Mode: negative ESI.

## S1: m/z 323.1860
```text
1) picco 323.1856 int. 30 precursor
2) picco 305.1756 int. 61 C18H25O4-
3) picco 287.1652 int. 37 C18H23O3-
4) picco 265.1440 int. 17 C15H21O4-
5) picco 243.1748 int. 9 C17H23O-
6) picco 238.1519 int. 8
7) picco 237.1495 int. 100 C14H21O3-
8) picco 209.1182 int. 74 C12H17O3-
9) picco 185.1177 int. 13 C10H17O3-
10) picco 163.1125 int. 7 C11H15O-
11) picco 135.0815 int. 9 C9H11O-
12) picco 125.0971 int. 13 C8H13O-
13) picco 123.0813 int. 7 C8H11O-
14) picco 113.0608 int. 9 C6H9O2-
15) picco 109.0658 int. 13 C7H9O-
16) picco 97.0657 int. 10 C6H9O-
17) picco 95.0502 int. 22 C6H7O-
18) picco 83.0502 int. 12 C5H7O-
19) picco 83.0138 int. 10 C4H3O2-
20) picco 71.0503 int. 15 C4H7O-
21) picco 59.0138 int. 32 C2H3O2-
22) picco 57.0344 int. 26 C3H5O-
```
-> A weak lead: FA 18:4;O3, C18H28O5, [M-H]-. CE 27.5.

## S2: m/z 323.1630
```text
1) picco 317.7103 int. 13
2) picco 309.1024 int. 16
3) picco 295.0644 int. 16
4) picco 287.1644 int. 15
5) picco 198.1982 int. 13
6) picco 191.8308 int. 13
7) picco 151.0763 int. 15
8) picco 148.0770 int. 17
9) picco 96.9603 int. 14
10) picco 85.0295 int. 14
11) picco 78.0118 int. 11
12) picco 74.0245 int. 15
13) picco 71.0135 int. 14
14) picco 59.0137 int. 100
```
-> Formula candidates: C14H28O6P- (48% of fragment height). If right, neutral C14H29O6P, [M-H]-. Under C14H28O6P-: fragment formulas: 151.0763 C9H11O2-, 85.0295 C4H5O2-, 71.0135 C3H3O2-, 59.0137 C2H3O2-. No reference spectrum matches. CE 27.5.

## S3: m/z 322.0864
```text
1) picco 322.0861 int. 81 precursor
2) picco 278.0961 int. 5 C13H16N3O2S-
3) picco 251.0677 int. 3
4) picco 250.0652 int. 67 C11H12N3O2S-
5) picco 233.0389 int. 10 C11H9N2O2S-
6) picco 208.0626 int. 7
7) picco 207.0595 int. 100 C10H11N2OS-
8) picco 206.0498 int. 3
9) picco 205.0437 int. 12 C10H9N2OS-
10) picco 192.0124 int. 9 C9H6NO2S-
11) picco 183.0596 int. 9 C8H11N2OS-
12) picco 178.0331 int. 15 C9H8NOS-
13) picco 177.0253 int. 17 C9H7NOS-•
14) picco 174.0796 int. 4
15) picco 96.9601 int. 11 HO4S-
16) picco 71.0137 int. 4
17) picco 59.0137 int. 7 C2H3O2-
```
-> Tentative composition C14H16N3O4S-. CE 27.5.

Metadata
Organism listed for the study: Erythrina variegata
Mass spectrometer: Q Exactive
Project: Reference metabolome of Erythrina variegata, several tissues, redundant spectra removed
